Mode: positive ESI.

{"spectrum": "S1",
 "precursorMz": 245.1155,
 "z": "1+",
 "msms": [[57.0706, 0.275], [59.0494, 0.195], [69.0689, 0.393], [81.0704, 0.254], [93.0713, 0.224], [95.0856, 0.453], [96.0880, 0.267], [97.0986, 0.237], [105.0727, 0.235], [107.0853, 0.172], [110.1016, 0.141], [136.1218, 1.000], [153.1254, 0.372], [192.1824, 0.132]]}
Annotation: Tentative composition C13H18NaO3+. tR 14.7 min.

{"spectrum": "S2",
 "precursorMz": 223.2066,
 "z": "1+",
 "msms": [[55.0537, 0.126, "C4H7+"], [57.0694, 0.248, "C4H9+"], [59.0494, 0.396, "C3H7O+"], [73.0644, 0.353, "C4H9O+"], [101.0977, 0.229], [105.0360, 0.136], [107.0880, 0.201], [109.1009, 0.117, "C8H13+"], [121.1003, 0.299, "C9H13+"], [135.1158, 1.000, "C10H15+ (C5H12O lost)"], [162.0379, 0.126], [167.1405, 0.182], [191.1819, 0.196], [223.2034, 0.359, "C15H27O+ (precursor)"]]}
Annotation: Ion C15H27O+, likely [M+H]+ of C15H26O; structure open. Estimated probability 0.79. tR 14.7 min.

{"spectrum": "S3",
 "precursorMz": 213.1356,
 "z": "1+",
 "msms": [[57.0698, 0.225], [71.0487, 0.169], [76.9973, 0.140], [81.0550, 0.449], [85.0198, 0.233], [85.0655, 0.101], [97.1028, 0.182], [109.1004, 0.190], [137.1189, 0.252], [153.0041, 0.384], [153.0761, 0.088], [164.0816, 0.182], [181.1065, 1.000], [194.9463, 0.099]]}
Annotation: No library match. No formula scored well. tR 14.9 min.

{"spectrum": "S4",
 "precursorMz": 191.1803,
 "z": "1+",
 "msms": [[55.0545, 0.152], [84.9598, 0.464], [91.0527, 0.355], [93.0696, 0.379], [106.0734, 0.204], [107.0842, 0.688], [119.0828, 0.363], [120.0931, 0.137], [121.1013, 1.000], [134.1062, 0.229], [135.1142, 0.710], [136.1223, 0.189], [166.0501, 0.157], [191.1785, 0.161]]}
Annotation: The ion is C14H23+. tR 15.2 min.

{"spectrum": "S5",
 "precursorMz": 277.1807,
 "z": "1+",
 "msms": [[57.0698, 0.254, "C4H9+"], [72.0470, 0.042], [137.0567, 0.052], [159.0785, 0.100], [159.1161, 0.042, "C12H15+"], [161.0940, 0.062], [179.1093, 0.120], [189.0430, 0.050], [221.1176, 0.197, "C13H17O3+ (C4H8 lost)"], [226.9090, 0.066], [231.1671, 0.052], [235.1700, 0.961, "C15H23O2+ (C2H2O lost)"], [244.9285, 0.081], [277.1794, 1.000, "C17H25O3+ (precursor)"]]}
Annotation: Ion C17H25O3+, likely [M+H]+ of C17H24O3; structure open. Estimated probability 0.82. tR 15.1 min.
Possible structures for C17H24O3 [M+H]+ (probability): (2,6-ditert-butyl-4-formylphenyl) acetate, CC(=O)Oc1c(C(C)(C)C)cc(C=O)cc1C(C)(C)C, p=0.06 | (2,4-ditert-butyl-6-formylphenyl) acetate, CC(=O)Oc1c(C=O)cc(C(C)(C)C)cc1C(C)(C)C, p=0.04 | (3,6-ditert-butyl-2-formylphenyl) acetate, CC(=O)Oc1c(C(C)(C)C)ccc(C(C)(C)C)c1C=O, p=0.04 | other, p=0.86

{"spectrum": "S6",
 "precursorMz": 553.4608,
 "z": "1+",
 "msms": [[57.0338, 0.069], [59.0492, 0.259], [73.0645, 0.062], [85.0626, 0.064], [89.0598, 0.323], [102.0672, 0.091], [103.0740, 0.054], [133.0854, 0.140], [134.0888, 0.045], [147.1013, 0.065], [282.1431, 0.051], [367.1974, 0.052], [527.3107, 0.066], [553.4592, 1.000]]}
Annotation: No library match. No formula scored well. tR 14.6 min.

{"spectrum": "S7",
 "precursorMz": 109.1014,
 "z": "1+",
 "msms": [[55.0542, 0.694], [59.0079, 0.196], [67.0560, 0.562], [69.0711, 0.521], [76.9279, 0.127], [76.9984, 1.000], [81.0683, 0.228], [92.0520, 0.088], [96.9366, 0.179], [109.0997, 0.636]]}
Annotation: Tentative composition C8H13+. This scan alone may not settle the call. tR 14.8 min.

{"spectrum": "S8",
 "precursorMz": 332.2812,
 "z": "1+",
 "msms": [[59.0492, 0.160, "C3H7O+"], [69.0696, 0.170, "C5H9+"], [83.0857, 0.190, "C6H11+"], [95.0854, 0.572, "C7H11+"], [97.1016, 0.196, "C7H13+"], [107.0849, 0.089, "C8H11+"], [109.1007, 0.215, "C8H13+"], [119.0863, 0.929, "C9H11+"], [121.1007, 0.264, "C9H13+"], [135.1170, 1.000, "C10H15+"], [153.1280, 0.106, "C10H17O+"], [191.1785, 0.171], [209.1904, 0.142], [212.2372, 0.194, "C14H30N+"]]}
Annotation: Ion C18H38NO4+, likely [M+NH4]+ of C18H34O4; structure open. Estimated probability 0.85. tR 15.1 min.
Possible structures for C18H34O4 [M+NH4]+ (probability): CC(C)CC(C)(C#CC(C)(CC(C)C)OCCO)OCCO, p=0.28 | other, p=0.72

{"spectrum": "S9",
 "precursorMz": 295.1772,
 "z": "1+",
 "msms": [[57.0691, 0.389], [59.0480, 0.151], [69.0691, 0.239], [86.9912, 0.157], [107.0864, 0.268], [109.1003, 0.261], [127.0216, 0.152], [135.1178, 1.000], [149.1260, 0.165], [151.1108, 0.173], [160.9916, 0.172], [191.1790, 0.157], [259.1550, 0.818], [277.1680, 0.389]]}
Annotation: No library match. Ranked ion formulas (unconfirmed): C13H27O7+ (score 0.54, explains 58%); C14H23N4O3+ (score 0.44, explains 72%). Top candidate: [M+H]+ of C13H26O7. If C13H27O7+: peaks explained: 259.1550 C13H23O5+, 151.1108 C10H15O+, 135.1178 C10H15+, 109.1003 C8H13+, 107.0864 C8H11+, 69.0691 C5H9+, 59.0480 C3H7O+, 57.0691 C4H9+. Neutral losses: 2 H2O to 259.1550. tR 14.7 min.

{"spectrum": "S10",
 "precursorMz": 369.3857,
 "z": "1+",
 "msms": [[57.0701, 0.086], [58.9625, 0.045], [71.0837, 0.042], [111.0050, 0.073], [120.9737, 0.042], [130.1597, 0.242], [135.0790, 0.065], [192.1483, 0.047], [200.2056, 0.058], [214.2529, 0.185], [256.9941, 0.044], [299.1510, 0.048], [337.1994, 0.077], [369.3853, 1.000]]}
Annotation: Tentative composition C23H49N2O+. tR 14.9 min.

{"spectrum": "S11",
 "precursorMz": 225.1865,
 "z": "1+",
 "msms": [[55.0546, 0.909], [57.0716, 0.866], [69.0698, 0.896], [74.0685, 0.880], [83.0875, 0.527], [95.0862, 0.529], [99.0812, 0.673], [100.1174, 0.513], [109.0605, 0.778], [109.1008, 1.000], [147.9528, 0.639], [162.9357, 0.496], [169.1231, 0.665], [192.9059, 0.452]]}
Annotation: Tentative composition C14H25O2+. Some main peaks are unassigned, so the spectrum may be mixed. tR 14.9 min.

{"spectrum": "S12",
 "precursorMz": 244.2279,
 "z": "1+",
 "msms": [[55.0538, 0.102, "C4H7+"], [57.0697, 0.156, "C4H9+"], [59.0490, 0.279, "C3H7O+"], [67.0531, 0.188, "C5H7+"], [69.0701, 0.173, "C5H9+"], [93.0684, 0.352], [95.0854, 1.000, "C7H11+"], [97.0668, 0.207], [107.0849, 0.123, "C8H11+"], [109.1019, 0.317, "C8H13+"], [121.1013, 0.221, "C9H13+"], [135.1172, 0.612], [153.1284, 0.344], [167.1430, 0.150, "C11H19O+ (C3H11NO lost)"]]}
Annotation: Ion C14H30NO2+, likely [M+NH4]+ of C14H26O2; structure open. Estimated probability 0.78. tR 14.7 min.

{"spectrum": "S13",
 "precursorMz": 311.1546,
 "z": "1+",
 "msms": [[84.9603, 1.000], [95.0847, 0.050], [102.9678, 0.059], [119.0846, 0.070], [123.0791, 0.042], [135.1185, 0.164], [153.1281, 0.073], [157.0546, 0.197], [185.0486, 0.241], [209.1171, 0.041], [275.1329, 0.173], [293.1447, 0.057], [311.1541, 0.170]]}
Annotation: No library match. No formula scored well. Neutral losses: 2 H2O to 275.1329. tR 14.7 min.

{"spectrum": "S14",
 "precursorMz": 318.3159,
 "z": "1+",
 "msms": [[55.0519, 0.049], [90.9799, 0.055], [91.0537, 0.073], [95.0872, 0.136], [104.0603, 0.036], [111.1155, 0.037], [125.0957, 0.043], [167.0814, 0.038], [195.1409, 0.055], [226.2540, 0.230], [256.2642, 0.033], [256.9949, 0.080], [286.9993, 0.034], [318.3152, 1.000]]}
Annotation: The ion is C22H40N+. tR 15.0 min.

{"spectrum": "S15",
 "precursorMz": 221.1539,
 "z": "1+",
 "msms": [[57.0346, 0.102, "C3H5O+"], [57.0697, 1.000, "C4H9+ (*C(C)(C)C)"], [73.0275, 0.071, "C3H5O2+"], [81.0704, 0.060, "C6H9+"], [83.0483, 0.054, "C5H7O+"], [84.9593, 0.098], [89.0595, 0.062], [90.9758, 0.093], [119.0831, 0.043], [123.0797, 0.054, "C8H11O+ (C6H10O lost)"], [137.0601, 0.063, "C8H9O2+ (C6H12 lost)"], [156.9624, 0.046], [165.0900, 0.163, "C10H13O2+ (*C1=CC(=O)C=C(C(C)(C)C)C1=O)"], [203.1797, 0.043]]}
Annotation: Likely 2,6-Di-tert-butyl-1,4-benzoquinone, CC(C)(C)C1=CC(=O)C=C(C(C)(C)C)C1=O (C14H20O2, [M+H]+). Likely class: Prenol lipids. Estimated probability 0.76. tR 14.8 min.
Possible structures for C14H20O2 [M+H]+ (probability): 2,6-Di-tert-butyl-1,4-benzoquinone, CC(C)(C)C1=CC(=O)C=C(C(C)(C)C)C1=O, p=0.76 | CC(C)(C)C1=CC(=O)C(C(C)(C)C)=CC1=O, p=0.08 | other, p=0.16

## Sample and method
Sample origin: Mus musculus
Acquired on: 6545 Q-TOF LC/MS
Material: bronchoalveolar lavage fluid
Health: healthy
Latitude and longitude as deposited: 40.00 N, 83.02 W
Treatment: untreated
Extract: chloroform-methanol-water (1:3:1)
Title: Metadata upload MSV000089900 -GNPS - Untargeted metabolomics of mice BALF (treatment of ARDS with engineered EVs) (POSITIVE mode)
